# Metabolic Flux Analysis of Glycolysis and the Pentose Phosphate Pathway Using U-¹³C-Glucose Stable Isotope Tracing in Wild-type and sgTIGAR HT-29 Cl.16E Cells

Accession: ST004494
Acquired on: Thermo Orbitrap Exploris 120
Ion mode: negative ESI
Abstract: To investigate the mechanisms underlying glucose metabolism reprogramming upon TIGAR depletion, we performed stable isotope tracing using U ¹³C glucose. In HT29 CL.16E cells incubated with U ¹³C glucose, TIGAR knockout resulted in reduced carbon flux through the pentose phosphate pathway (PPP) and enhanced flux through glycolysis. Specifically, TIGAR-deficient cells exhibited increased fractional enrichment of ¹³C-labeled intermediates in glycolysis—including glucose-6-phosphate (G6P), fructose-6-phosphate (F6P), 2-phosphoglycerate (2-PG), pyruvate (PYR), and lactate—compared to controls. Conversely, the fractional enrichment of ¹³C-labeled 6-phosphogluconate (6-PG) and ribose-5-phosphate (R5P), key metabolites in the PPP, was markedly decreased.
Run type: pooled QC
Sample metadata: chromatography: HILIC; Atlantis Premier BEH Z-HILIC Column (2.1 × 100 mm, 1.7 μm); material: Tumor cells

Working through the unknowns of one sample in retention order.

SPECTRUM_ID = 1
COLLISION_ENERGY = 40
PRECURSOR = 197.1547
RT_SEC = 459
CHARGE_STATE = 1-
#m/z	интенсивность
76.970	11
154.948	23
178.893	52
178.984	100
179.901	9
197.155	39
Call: Tentative composition C12H21O2-. Some main peaks are unassigned, so the spectrum may be mixed. The spectrum may be mixed.

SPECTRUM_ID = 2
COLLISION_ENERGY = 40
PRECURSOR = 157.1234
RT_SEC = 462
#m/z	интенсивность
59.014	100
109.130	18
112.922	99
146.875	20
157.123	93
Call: Likely formula C9H18O2 ([M-H]-, ion C9H17O2-). The spectrum may be mixed.

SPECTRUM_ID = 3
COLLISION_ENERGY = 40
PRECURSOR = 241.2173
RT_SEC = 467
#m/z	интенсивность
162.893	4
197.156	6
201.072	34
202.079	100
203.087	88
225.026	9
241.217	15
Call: The ion is C15H29O2-. Some main peaks are unassigned, so the spectrum may be mixed. The spectrum may be mixed.

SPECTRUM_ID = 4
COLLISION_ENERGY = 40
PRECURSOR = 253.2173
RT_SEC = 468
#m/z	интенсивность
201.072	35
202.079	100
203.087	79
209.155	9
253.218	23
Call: Likely formula C16H30O2 ([M-H]-, ion C16H29O2-). Some main peaks are unassigned, so the spectrum may be mixed. The spectrum may be mixed.

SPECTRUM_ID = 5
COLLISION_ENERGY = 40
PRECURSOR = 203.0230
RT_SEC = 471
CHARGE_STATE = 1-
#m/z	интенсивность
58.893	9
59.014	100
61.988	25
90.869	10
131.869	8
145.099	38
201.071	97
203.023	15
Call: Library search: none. No formula scored well. Fragments with one fitting formula: 59.014 C2H3O2-. The spectrum may be mixed.

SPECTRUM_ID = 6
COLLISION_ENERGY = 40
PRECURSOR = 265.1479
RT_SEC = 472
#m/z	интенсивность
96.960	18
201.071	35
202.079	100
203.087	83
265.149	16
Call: The ion is C12H25O4S-. Some main peaks are unassigned, so the spectrum may be mixed.

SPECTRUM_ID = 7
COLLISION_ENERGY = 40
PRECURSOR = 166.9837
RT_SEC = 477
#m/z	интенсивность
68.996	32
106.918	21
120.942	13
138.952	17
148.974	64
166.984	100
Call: Reads as inorganic or metal-containing ion.

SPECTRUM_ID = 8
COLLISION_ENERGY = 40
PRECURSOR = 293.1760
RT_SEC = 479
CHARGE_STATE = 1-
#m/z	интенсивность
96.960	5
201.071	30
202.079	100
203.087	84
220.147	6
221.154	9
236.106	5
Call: Tentative composition C17H25O4-. Some main peaks are unassigned, so the spectrum may be mixed.

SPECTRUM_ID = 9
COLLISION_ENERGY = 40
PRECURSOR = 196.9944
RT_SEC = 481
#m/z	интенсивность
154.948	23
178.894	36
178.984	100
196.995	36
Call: Reads as inorganic or metal-containing ion. The spectrum may be mixed.

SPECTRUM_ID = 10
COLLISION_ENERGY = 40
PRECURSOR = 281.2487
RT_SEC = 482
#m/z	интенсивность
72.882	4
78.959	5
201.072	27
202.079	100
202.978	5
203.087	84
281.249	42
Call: The ion is C18H33O2-. Some main peaks are unassigned, so the spectrum may be mixed.

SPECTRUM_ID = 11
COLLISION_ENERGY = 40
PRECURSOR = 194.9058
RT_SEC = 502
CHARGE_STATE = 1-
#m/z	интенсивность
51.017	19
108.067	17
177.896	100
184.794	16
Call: Reads as inorganic or metal-containing ion.

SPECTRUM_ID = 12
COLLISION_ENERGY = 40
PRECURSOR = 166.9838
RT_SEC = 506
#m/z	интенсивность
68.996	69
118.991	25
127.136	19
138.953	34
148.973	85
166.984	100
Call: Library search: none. No formula scored well. Neutral losses: H2O to 148.973, C2H4 to 138.953. The spectrum may be mixed.

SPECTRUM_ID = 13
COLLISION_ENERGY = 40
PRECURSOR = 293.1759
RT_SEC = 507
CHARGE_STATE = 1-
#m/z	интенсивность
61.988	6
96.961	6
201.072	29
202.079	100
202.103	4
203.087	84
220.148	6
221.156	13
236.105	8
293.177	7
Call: Tentative composition C17H25O4-. Some main peaks are unassigned, so the spectrum may be mixed.

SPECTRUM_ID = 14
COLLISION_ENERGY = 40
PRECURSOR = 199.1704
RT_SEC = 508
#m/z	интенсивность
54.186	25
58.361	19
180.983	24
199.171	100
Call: Tentative composition C12H23O2-. This scan alone may not settle the call. The spectrum may be mixed.

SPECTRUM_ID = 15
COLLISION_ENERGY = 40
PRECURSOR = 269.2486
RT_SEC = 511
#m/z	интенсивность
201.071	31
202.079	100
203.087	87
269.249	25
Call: Tentative composition C17H33O2-. Some main peaks are unassigned, so the spectrum may be mixed.
